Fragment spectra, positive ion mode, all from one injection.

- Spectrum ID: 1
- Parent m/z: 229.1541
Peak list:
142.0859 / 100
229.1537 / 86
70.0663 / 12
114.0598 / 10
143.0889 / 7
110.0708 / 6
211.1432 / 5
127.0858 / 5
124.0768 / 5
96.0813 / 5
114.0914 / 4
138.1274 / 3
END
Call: [M]+ of C11H21N2O3; best candidate, uncertain: Tmap, CC(C(=O)N1CCCC1C(=O)[O-])[N+](C)(C)C. Elutes at 25 s.
Candidates, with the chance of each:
  Tmap, CC(C(=O)N1CCCC1C(=O)[O-])[N+](C)(C)C as [M]+ 0.66
  C[N+](C)(C)CCC(=O)N1CCCC1C(=O)O as [M]+ (in silico) 0.03
  not listed 0.31
Peak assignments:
  96.0813: C6H10N+
  127.0858: C6H11N2O+
  142.0859: C7H12NO2+ (C4H9NO lost)
  211.1432: C11H19N2O2+ (H2O lost)
  229.1537: precursor

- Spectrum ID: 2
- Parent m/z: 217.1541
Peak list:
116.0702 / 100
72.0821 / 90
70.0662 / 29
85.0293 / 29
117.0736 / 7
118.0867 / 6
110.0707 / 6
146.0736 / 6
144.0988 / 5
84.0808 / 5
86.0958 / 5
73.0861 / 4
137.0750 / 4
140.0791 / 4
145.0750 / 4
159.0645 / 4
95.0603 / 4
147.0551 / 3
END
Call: Likely formula C10H20N2O3 ([M+H]+, ion C10H21N2O3+). Class: Carboxylic acids and derivatives. A better scan would help confirm this. Elutes at 26 s.
Candidates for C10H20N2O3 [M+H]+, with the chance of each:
  Valylvaline, CC(C)C(N)C(=O)NC(C(=O)O)C(C)C 0.19
  2-(2-aminopentanoylamino)-3-methylbutanoic acid, CCCC(N)C(=O)NC(C(=O)O)C(C)C 0.03
  not listed 0.78
Peak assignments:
  84.0808: C5H10N+
  85.0293: C4H5O2+
  86.0958: C5H12N+
  116.0702: C5H10NO2+
  118.0867: C5H12NO2+ (C5H9NO lost)

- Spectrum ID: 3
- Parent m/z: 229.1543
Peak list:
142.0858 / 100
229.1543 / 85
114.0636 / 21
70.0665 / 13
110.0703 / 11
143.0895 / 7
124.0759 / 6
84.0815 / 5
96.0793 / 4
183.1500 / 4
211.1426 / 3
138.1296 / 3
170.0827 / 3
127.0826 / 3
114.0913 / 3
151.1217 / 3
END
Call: [M]+ of C11H21N2O3, probably Tmap, CC(C(=O)N1CCCC1C(=O)[O-])[N+](C)(C)C. A better scan would help confirm this. Elutes at 27 s.
Candidates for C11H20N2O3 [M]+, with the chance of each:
  Tmap, CC(C(=O)N1CCCC1C(=O)[O-])[N+](C)(C)C 0.73
  not listed 0.27
Peak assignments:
  84.0815: C5H10N+
  96.0793: C6H10N+
  124.0759: C7H10NO+
  142.0858: C7H12NO2+ (C4H9NO lost)
  229.1543: precursor

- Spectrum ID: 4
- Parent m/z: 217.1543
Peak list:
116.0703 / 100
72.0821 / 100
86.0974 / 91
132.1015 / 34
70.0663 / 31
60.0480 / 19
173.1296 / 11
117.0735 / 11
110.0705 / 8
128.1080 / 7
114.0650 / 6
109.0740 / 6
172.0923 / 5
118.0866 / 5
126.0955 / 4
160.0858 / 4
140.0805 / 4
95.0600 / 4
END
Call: Composition C10H21N2O3+; not identified further. A better scan would help confirm this. Elutes at 30 s.

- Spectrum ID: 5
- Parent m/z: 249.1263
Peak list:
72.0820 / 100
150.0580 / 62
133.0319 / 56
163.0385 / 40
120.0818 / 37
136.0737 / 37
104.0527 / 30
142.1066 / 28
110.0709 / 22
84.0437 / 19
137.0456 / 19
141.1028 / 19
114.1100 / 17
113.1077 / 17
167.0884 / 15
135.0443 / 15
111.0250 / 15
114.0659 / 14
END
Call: Likely formula C10H20N2O3S ([M+H]+, ion C10H21N2O3S+). Elutes at 31 s.

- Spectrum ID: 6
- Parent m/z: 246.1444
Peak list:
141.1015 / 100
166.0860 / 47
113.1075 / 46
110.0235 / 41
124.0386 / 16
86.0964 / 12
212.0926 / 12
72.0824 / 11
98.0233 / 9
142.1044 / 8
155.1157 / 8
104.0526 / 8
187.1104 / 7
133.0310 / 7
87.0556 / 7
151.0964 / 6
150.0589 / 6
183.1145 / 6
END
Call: [M+H]+ of C10H19N3O4; a weak lead is Asn-Leu, CC(C)CC(NC(=O)C(N)CC(N)=O)C(=O)O or something close to it. Elutes at 34 s.
Candidates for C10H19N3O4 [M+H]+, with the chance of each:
  Asn-Leu, CC(C)CC(NC(=O)C(N)CC(N)=O)C(=O)O 0.63
  Asparaginyl-Isoleucine, CCC(C)C(NC(=O)C(N)CC(N)=O)C(=O)O 0.04
  not listed 0.33
Peak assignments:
  86.0964: C5H12N+
  87.0556: C3H7N2O+
  98.0233: C4H4NO2+
  110.0235: C5H4NO2+
  113.1075: C6H13N2+
  124.0386: C6H6NO2+
  141.1015: C7H13N2O+
  151.0964: C6H15O4+ (C4H5N3 lost)
  166.0860: C9H12NO2+ (CH8N2O2 lost)

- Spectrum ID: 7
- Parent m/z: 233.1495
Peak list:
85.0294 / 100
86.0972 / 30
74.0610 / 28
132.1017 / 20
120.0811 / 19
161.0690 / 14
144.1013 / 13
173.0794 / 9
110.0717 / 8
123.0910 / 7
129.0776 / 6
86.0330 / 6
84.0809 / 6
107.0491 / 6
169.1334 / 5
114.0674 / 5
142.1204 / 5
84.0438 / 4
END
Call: Likely formula C10H20N2O4 ([M+H]+, ion C10H21N2O4+). Elutes at 35 s.

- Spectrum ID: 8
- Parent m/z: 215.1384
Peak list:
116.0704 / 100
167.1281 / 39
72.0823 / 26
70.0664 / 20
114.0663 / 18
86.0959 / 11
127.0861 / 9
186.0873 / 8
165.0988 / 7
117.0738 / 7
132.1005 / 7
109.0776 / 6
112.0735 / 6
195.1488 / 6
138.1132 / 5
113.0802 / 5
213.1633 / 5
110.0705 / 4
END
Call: Likely formula C10H18N2O3 ([M+H]+, ion C10H19N2O3+). A better scan would help confirm this. Elutes at 35 s.
Candidates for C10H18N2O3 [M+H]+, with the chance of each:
  Valylproline, CC(C)C(N)C(=O)N1CCCC1C(=O)O 0.24
  not listed 0.76
Peak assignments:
  86.0959: C5H12N+
  116.0704: C5H10NO2+ (C5H9NO lost)
  127.0861: C6H11N2O+ (C4H8O2 lost)
  132.1005: C6H14NO2+ (C4H5NO lost)

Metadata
Source given for the study: food metagenome
MS platform: maXis
Preparation in this study: Standard ethanol extraction; C18 reversed-phase UHPLC; Bruker maXis Impact Q-TOF, positive polarity data-dependent MS/MS.
Extract: ethanol
Method: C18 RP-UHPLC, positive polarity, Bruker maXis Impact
Material: spiced, cooked chicken in chicken biryani
Study: GFOP - Food - Plate5 meat
Accession: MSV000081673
